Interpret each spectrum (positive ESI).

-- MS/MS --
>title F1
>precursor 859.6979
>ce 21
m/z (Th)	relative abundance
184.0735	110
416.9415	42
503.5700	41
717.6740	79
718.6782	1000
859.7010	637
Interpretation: Ion formula C49H97NO8P+; adduct and structure open. The selected precursor is its M+1 isotope peak. It comes off at 9.7 min.

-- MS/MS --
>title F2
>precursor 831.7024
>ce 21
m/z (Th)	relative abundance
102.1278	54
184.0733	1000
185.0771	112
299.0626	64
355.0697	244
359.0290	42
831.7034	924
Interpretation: Probably PC O-40:1, C48H96NO7P, as [M+H]+. The selected precursor is its M+1 isotope peak. The spectrum may be mixed. It comes off at 9.6 min.

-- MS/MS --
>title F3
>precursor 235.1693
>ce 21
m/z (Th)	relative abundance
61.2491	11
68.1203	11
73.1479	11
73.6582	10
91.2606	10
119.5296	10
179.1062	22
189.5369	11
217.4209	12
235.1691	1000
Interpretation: Ion formula C15H23O2+; adduct and structure open. This scan alone may not settle the call. It comes off at 9.6 min.

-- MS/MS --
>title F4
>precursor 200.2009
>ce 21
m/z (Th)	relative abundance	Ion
140.1433	324	C9H18N+ (loss of C3H8O)
200.2008	1000	C12H26NO+ (precursor)
Interpretation: Likely formula C12H25NO ([M+H]+, ion C12H26NO+). It comes off at 9.6 min.

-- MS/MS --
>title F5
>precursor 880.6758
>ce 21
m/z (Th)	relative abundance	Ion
98.8945	57
120.9664	61
164.0084	226	C2H8NNaO4P+
166.0354	59
184.0731	1000
306.1636	54
354.7428	57
375.8061	56
454.4022	86	C29H53NNaO+
606.8354	65
653.3310	55
670.7340	53
717.6729	185	C45H90NaO4+
739.6581	314	C47H88NaO4+
793.4765	77
837.6337	192	C47H91NaO8P+ (loss of C2H5N)
Interpretation: Best ion formula, uncertain: C49H96NNaO8P+. Likely class: Glycerophospholipids. It comes off at 9.7 min.

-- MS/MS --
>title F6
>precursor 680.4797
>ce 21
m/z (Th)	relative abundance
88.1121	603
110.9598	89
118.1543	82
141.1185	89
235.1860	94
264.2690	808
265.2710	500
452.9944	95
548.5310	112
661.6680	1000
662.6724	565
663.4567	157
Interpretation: Ion formula C42H67NO4P+; adduct and structure open. This ion alone may not settle the call. Some main peaks are unassigned, so the spectrum may be mixed. It comes off at 9.8 min.

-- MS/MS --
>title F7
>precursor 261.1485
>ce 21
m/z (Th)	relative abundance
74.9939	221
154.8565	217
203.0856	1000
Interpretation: Best ion formula, uncertain: C16H21O3+. It comes off at 9.6 min.

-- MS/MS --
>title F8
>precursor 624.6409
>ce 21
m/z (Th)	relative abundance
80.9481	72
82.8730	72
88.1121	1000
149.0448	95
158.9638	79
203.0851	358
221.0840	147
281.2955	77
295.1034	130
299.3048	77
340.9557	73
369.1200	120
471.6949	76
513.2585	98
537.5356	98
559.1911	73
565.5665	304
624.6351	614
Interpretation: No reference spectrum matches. Tentative formulas, best first: C39H82N3O2+ (score 0.08, explains 48%). Neutral losses: C3H9N to 565.5665. It comes off at 9.7 min.

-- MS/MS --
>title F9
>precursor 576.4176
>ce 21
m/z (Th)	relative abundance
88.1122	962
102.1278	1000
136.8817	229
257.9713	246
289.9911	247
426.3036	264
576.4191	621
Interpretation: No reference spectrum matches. No confident formula. It comes off at 9.6 min.

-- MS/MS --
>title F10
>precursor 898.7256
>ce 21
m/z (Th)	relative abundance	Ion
184.0732	1000	C5H15NO4P+
898.7257	870	C52H101NO8P+ (precursor)
Interpretation: Probably PC 44:2, C52H100NO8P, as [M+H]+. This scan alone may not settle the call. It comes off at 9.7 min.

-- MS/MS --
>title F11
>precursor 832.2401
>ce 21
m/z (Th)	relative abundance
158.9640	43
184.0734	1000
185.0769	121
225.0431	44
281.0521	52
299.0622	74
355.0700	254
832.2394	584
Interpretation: Likely siloxane background ion. This scan alone may not settle the call. The spectrum may be mixed. It comes off at 9.6 min.

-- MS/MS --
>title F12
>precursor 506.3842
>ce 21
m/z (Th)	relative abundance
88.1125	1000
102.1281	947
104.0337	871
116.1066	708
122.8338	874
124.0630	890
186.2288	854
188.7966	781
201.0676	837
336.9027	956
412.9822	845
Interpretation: Best ion formula, uncertain: C30H52NO5+. Some main peaks are unassigned, so the spectrum may be mixed. It comes off at 9.8 min.

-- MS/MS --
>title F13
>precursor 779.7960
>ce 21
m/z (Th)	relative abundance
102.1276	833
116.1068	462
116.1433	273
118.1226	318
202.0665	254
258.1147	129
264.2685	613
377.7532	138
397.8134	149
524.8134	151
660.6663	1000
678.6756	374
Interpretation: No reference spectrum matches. No confident formula. It comes off at 9.8 min.

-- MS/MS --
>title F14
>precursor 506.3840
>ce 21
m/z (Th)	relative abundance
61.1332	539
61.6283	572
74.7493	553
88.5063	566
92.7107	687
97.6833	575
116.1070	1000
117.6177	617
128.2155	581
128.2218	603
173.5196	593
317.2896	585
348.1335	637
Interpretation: Best ion formula, uncertain: C30H52NO5+. This scan alone may not settle the call. Some main peaks are unassigned, so the spectrum may be mixed. It comes off at 9.6 min.

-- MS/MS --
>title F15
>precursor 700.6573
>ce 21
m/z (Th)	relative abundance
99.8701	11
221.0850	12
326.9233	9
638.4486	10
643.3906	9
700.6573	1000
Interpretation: Ion formula C44H87NNaO3+; adduct and structure open. This ion alone may not settle the call. It comes off at 9.8 min.

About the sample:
Sample origin: Homo sapiens; human cytomegalovirus
MS platform: Thermo Orbitrap Exploris 240
Preparation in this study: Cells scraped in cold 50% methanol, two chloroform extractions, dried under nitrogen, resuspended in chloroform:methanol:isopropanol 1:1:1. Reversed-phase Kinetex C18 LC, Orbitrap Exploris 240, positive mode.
Treatment: HCMV infection with vehicle (water)
Method: positive mode, reversed phase C18
Material: cultured primary fibroblast cells
Strain: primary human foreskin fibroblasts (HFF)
Time: 72 hours post infection
Title: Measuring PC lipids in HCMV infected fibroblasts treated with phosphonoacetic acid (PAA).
